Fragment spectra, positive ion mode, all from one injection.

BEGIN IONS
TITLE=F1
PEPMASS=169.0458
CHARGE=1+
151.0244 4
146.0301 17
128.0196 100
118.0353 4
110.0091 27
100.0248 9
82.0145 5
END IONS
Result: Probably not a sample metabolite as such: magnesium adduct ion, MgC5H9N2O3+. Estimated probability 0.93. tR 2.9 min.

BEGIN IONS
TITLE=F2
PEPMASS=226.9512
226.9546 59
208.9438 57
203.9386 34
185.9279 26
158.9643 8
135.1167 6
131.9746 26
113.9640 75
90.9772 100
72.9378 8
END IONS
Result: Likely inorganic or metal-containing ion. Estimated probability 0.80. tR 2.8 min.

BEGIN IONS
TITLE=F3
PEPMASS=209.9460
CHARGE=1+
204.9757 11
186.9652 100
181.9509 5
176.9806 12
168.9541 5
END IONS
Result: Likely inorganic or metal-containing ion. Estimated probability 0.80. tR 2.8 min.

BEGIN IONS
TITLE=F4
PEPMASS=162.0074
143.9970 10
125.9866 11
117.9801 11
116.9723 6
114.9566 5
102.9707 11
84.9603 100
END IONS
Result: Likely inorganic or metal-containing ion. Estimated probability 0.80. tR 2.7 min.

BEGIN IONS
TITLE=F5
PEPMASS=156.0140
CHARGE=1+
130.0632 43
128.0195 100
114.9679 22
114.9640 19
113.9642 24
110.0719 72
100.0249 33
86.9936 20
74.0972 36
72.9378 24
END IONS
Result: Probably not a sample metabolite as such: magnesium adduct ion, MgC4H6NO4+. A better scan would help confirm this. Estimated probability 0.93. tR 2.8 min.

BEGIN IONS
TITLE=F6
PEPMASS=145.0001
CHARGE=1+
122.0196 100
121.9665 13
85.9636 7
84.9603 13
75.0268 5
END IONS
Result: Likely inorganic or metal-containing ion. A better scan would help confirm this. Estimated probability 0.78. tR 2.7 min.

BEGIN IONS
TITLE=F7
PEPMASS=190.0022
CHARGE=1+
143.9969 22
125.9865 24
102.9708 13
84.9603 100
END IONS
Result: Likely inorganic or metal-containing ion. Estimated probability 0.80. tR 2.7 min.

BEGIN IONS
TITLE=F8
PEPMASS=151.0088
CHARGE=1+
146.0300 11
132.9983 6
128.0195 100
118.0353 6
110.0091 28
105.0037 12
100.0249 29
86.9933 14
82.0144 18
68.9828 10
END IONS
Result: Probably not a sample metabolite as such: magnesium adduct ion, MgC3H6NO3Na+. Estimated probability 0.81. tR 2.7 min.

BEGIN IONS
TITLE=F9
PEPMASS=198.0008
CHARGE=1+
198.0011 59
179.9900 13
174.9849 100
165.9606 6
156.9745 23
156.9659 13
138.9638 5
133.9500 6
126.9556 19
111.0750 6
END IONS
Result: Likely inorganic or metal-containing ion. Estimated probability 0.80. tR 2.9 min.

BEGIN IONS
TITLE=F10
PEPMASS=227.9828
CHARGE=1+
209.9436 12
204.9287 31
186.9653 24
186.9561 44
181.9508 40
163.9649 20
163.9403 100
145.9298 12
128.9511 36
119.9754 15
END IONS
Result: Likely inorganic or metal-containing ion. Estimated probability 0.65. tR 2.9 min.

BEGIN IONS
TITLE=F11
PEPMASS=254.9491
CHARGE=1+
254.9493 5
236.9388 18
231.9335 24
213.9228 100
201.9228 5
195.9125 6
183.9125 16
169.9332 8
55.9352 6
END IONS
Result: Likely inorganic or metal-containing ion. Estimated probability 0.80. tR 2.7 min.

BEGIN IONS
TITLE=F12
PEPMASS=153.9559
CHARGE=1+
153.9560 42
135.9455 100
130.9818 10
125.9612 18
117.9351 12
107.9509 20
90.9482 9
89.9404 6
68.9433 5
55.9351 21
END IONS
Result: Likely inorganic or metal-containing ion. Estimated probability 0.80. tR 2.7 min.

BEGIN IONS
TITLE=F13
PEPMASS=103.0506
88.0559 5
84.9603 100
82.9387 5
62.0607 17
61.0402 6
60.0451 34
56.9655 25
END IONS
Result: Precursor loses HNCO to 60.0451. Small ions: 60.0451 C2H6NO+. tR 3.0 min.

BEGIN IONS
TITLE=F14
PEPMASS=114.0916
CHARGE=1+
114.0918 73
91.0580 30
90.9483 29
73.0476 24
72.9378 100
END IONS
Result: Ion formula probably C6H12NO+. This ion alone may not settle the call. Some main peaks are unassigned, so the spectrum may be mixed. tR 2.8 min.

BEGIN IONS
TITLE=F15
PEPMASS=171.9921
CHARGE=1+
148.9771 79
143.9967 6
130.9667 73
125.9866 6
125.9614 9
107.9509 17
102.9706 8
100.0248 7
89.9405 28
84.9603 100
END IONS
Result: Likely inorganic or metal-containing ion. Estimated probability 0.80. tR 2.7 min.

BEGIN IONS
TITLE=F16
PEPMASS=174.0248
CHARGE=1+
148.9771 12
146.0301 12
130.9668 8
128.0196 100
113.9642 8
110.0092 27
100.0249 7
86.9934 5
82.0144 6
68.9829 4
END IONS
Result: Probably not a sample metabolite as such: magnesium adduct ion, MgC4H8NO5+. A better scan would help confirm this. Estimated probability 0.88. tR 2.7 min.

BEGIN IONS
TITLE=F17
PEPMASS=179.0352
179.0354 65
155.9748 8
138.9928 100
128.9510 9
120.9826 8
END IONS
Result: Probably not a sample metabolite as such: iron adduct ion, FeC3H13N3O2+. Estimated probability 0.67. tR 2.8 min.

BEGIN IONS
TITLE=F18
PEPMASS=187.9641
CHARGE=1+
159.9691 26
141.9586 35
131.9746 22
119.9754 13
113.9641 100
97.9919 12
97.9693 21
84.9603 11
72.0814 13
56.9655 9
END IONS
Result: Likely inorganic or metal-containing ion. Estimated probability 0.80. tR 2.7 min.

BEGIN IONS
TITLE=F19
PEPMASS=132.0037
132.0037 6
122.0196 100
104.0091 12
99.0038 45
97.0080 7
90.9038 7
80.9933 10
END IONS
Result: Probably not a sample metabolite as such: magnesium adduct ion, MgC4H5O2Na+. Estimated probability 0.51. tR 2.9 min.

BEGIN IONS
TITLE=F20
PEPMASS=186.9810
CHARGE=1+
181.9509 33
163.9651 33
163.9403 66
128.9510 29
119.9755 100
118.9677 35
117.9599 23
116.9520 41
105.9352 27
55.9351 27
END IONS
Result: Likely inorganic or metal-containing ion. Estimated probability 0.80. tR 2.7 min.

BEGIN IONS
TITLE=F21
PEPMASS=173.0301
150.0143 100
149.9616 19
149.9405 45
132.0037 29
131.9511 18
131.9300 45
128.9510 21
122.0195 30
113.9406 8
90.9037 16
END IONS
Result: Likely inorganic or metal-containing ion. Estimated probability 0.80. tR 2.7 min.

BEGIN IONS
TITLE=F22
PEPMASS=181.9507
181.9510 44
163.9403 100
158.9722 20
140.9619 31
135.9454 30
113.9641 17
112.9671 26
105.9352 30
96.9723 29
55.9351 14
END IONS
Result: Likely inorganic or metal-containing ion. Estimated probability 0.80. tR 2.9 min.

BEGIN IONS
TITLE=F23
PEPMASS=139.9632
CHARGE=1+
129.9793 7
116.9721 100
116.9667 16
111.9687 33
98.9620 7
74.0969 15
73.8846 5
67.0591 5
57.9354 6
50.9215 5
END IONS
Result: Likely inorganic or metal-containing ion. Estimated probability 0.80. tR 2.8 min.

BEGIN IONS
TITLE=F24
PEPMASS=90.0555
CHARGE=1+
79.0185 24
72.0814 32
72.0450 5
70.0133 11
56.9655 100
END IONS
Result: Ion formula probably C3H8NO2+. Some main peaks are unassigned, so the spectrum may be mixed. tR 2.9 min.

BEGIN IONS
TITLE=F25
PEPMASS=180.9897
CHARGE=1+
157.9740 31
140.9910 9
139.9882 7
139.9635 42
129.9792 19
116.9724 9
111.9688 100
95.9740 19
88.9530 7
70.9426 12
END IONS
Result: Likely inorganic or metal-containing ion. Estimated probability 0.80. tR 2.7 min.

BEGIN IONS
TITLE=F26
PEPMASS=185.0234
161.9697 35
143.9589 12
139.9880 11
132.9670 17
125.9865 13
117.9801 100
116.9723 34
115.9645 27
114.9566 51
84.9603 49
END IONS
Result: Likely inorganic or metal-containing ion. Estimated probability 0.80. tR 2.8 min.

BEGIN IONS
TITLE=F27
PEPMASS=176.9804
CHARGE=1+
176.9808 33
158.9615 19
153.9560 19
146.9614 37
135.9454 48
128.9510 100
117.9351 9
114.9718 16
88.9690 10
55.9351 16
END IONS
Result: Likely inorganic or metal-containing ion. Estimated probability 0.80. tR 2.8 min.

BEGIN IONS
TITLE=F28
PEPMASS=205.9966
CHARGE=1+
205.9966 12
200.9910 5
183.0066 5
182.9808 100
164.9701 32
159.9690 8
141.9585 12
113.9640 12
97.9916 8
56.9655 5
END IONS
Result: Likely inorganic or metal-containing ion. Estimated probability 0.80. tR 2.6 min.

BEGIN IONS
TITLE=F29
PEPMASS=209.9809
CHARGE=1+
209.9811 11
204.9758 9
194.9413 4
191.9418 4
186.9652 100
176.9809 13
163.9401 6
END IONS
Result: Likely inorganic or metal-containing ion. Estimated probability 0.80. tR 2.6 min.

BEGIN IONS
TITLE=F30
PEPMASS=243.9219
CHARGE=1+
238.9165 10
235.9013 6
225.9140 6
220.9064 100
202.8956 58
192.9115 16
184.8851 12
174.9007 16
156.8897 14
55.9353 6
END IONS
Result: Likely inorganic or metal-containing ion. Estimated probability 0.80. tR 2.7 min.

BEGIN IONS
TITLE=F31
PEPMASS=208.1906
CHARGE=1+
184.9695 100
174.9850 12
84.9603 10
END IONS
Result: Likely inorganic or metal-containing ion. Estimated probability 0.80. tR 2.8 min.

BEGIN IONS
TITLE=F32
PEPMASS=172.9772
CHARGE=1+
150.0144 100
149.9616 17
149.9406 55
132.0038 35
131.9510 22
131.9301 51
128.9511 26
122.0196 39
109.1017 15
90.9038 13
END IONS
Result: Likely inorganic or metal-containing ion. Estimated probability 0.80. tR 2.7 min.

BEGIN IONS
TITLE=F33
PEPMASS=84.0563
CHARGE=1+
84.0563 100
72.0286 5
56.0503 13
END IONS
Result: Ion formula probably C3H6N3+. tR 2.8 min.

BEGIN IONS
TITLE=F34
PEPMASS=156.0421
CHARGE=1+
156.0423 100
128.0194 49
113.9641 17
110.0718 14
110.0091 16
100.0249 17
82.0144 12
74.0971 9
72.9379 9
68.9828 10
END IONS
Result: Unknown. tR 2.7 min.

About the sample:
Instrument: Q Exactive
Sample: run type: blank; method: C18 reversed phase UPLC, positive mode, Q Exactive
Study: Massive Cotton pos gutcontent faeces
